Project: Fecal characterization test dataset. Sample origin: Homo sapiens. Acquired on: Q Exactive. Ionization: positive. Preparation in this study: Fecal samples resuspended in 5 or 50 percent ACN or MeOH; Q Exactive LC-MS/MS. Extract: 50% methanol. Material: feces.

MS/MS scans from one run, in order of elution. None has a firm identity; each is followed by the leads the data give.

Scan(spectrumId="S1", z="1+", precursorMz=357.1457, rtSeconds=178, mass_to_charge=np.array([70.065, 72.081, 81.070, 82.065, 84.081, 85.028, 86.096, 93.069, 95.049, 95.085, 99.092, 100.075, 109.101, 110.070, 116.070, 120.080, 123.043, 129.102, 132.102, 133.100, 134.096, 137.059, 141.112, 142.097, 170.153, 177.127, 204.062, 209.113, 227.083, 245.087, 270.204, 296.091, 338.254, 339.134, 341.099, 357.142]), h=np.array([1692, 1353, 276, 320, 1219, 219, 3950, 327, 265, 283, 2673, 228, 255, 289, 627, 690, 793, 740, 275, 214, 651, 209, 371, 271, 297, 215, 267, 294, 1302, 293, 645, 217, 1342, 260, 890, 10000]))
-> Low-mass fragments fit 142.097 C6H12N3O+, 134.096 C9H12N+, 132.102 C6H14NO2+, 120.080 C8H10N+, 116.070 C5H10NO2+, 109.101 C8H13+, 99.092 C5H11N2+, 95.085 C7H11+, 93.069 C7H9+, 86.096 C5H12N+, 85.028 C4H5O2+, 84.081 C5H10N+, 82.065 C5H8N+, 81.070 C6H9+, 72.081 C4H10N+, 70.065 C4H8N+.

Scan(spectrumId="S2", z="1+", precursorMz=457.1967, rtSeconds=179, mass_to_charge=np.array([69.070, 70.065, 72.081, 84.044, 84.081, 86.096, 116.070, 120.081, 183.149, 200.139, 201.054, 214.050, 229.155, 230.157, 244.129, 246.076, 259.095, 288.124, 323.092, 422.159, 439.186, 457.201]), h=np.array([478, 10000, 3313, 410, 1252, 6216, 1053, 1492, 975, 1555, 934, 586, 7266, 966, 1405, 1071, 1002, 415, 1162, 1157, 1493, 1580]), assignment=["C5H9+", "C4H8N+", "C4H10N+", "C4H6NO+", "C5H10N+", "C5H12N+", "C5H10NO2+", "C8H10N+", "C10H19N2O+", "", "C12H9O3+", "C12H8NO3+", "C11H21N2O3+", "", "", "C13H12NO4+", "C15H15O4+", "C16H18NO4+", "C19H15O5+", "C24H24NO6+ loss of H2O + NH3", "C24H27N2O6+ loss of H2O", "C24H29N2O7+ precursor"])
-> Ion formula probably C24H29N2O7+. This ion alone may not settle the call. (p = 0.77)

Scan(spectrumId="S3", z="1+", precursorMz=408.2100, rtSeconds=179, mass_to_charge=np.array([70.065, 72.081, 84.044, 84.081, 86.096, 102.055, 110.071, 120.081, 129.066, 132.102, 136.076, 166.086, 197.128, 215.139, 243.134, 249.160]), h=np.array([1149, 684, 739, 494, 10000, 730, 497, 4973, 457, 401, 3850, 3193, 1420, 3315, 751, 1711]), assignment=["C4H8N+", "C4H10N+", "C4H6NO+", "C5H10N+", "C5H12N+", "C4H8NO2+", "C5H8N3+", "C8H10N+", "C5H9N2O2+", "C6H14NO2+", "C8H10NO+", "C9H12NO2+", "C10H17N2O2+", "C10H19N2O3+", "C11H19N2O4+", "C14H21N2O2+"])
-> Tentatively Glu-Ile-Phe, CCC(C)C(NC(=O)C(N)CCC(=O)O)C(=O)NC(Cc1ccccc1)C(=O)O or a related isomer (C20H29N3O6, [M+H]+). Class: Polypeptides. (p = 0.53).
Structure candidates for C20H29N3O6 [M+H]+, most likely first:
  Glu-Ile-Phe, CCC(C)C(NC(=O)C(N)CCC(=O)O)C(=O)NC(Cc1ccccc1)C(=O)O, p=0.14
  Glu-Leu-Phe, CC(C)CC(NC(=O)C(N)CCC(=O)O)C(=O)NC(Cc1ccccc1)C(=O)O, p=0.03
  none of these, p=0.83

Scan(spectrumId="S4", z="1+", precursorMz=452.2385, rtSeconds=180, mass_to_charge=np.array([86.096, 100.076, 146.081, 156.065, 213.160, 241.154, 259.165, 287.159]), h=np.array([2832, 4688, 10000, 446, 448, 527, 4297, 597]), assignment=["C5H12N+", "C5H10NO+", "C6H12NO3+", "C7H10NO3+", "C11H21N2O2+", "C12H21N2O3+", "C12H23N2O4+", "C13H23N2O5+"])
-> C22H34N3O7+; most likely C22H33N3O7 as [M+H]+. No structure assigned. Class: Carboxylic acids and derivatives. (p = 0.90)

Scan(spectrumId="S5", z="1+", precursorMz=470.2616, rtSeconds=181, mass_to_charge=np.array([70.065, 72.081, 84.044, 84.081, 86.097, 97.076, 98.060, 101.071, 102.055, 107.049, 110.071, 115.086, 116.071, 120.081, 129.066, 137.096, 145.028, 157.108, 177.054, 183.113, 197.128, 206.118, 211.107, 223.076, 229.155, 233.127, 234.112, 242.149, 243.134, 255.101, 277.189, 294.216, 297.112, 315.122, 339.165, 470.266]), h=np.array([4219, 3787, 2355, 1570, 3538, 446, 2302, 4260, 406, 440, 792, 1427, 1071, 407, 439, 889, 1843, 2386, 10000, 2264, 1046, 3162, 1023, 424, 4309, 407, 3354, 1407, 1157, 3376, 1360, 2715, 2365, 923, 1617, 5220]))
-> Low-mass fragments fit 157.108 C6H13N4O+, 137.096 C9H13O+, 116.071 C5H10NO2+, 115.086 C5H11N2O+, 110.071 C5H8N3+, 101.071 C4H9N2O+, 98.060 C5H8NO+, 86.097 C5H12N+, 84.081 C5H10N+, 84.044 C4H6NO+, 72.081 C4H10N+, 70.065 C4H8N+.

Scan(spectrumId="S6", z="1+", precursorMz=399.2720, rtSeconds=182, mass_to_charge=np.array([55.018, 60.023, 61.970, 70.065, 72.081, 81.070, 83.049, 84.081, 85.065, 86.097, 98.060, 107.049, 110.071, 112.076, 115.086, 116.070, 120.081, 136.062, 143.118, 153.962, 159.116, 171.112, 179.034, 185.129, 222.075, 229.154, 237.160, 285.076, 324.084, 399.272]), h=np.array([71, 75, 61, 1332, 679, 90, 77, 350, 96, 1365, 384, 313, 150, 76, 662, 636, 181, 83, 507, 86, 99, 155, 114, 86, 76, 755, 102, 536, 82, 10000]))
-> Low-mass fragments fit 159.116 C12H15+, 143.118 C7H15N2O+, 120.081 C8H10N+, 116.070 C5H10NO2+, 115.086 C5H11N2O+, 112.076 C6H10NO+, 110.071 C5H8N3+, 107.049 C7H7O+, 98.060 C5H8NO+, 86.097 C5H12N+, 85.065 C5H9O+, 84.081 C5H10N+, 83.049 C5H7O+, 81.070 C6H9+, 72.081 C4H10N+, 70.065 C4H8N+, 55.018 C3H3O+.

Scan(spectrumId="S7", z="1+", precursorMz=474.2205, rtSeconds=182, mass_to_charge=np.array([70.065, 72.081, 84.081, 86.096, 87.100, 110.071, 118.086, 120.081, 122.071, 129.102, 137.060, 215.139, 229.118, 231.170, 236.128, 237.131, 243.134, 301.151, 474.223]), h=np.array([1251, 2659, 1451, 10000, 403, 611, 750, 900, 1039, 603, 992, 1605, 535, 1476, 1140, 944, 1842, 1465, 870]), assignment=["C4H8N+", "C4H10N+", "C5H10N+", "C5H12N+", "", "C5H8N3+", "C5H12NO2+", "C8H10N+", "C6H8N3+", "C6H13N2O+", "C8H9O2+", "C10H19N2O3+", "C10H17N2O4+", "C11H23N2O3+", "C13H18NO3+", "", "C11H19N2O4+", "C15H22N2NaO3+", "C22H33N3NaO7+ precursor"])
-> C22H33N3NaO7+; most likely C22H33N3O7 as [M+Na]+. No structure assigned. A better scan would help confirm this. (p = 0.86).
Structure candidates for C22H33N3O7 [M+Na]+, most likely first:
  CC(C)CC(NC(=O)C(NC(=O)C(C)O)C(C)O)C(=O)NC(Cc1ccccc1)C(=O)O (in silico), p=0.08
  CCC(C)C(NC(=O)C(NC(=O)C(C)O)C(C)O)C(=O)NC(Cc1ccccc1)C(=O)O (in silico), p=0.03
  none of these, p=0.89

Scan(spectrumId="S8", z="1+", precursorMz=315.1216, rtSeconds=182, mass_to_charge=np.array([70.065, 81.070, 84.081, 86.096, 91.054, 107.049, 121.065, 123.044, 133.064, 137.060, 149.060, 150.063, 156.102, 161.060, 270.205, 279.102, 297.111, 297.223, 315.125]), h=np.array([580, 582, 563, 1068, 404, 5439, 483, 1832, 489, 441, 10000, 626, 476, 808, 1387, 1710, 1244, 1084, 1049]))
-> Mass differences fit H2O to 297.111, 2 H2O to 279.102. Low-mass fragments fit 123.044 C7H7O2+, 107.049 C7H7O+, 86.096 C5H12N+, 84.081 C5H10N+, 81.070 C6H9+, 70.065 C4H8N+.
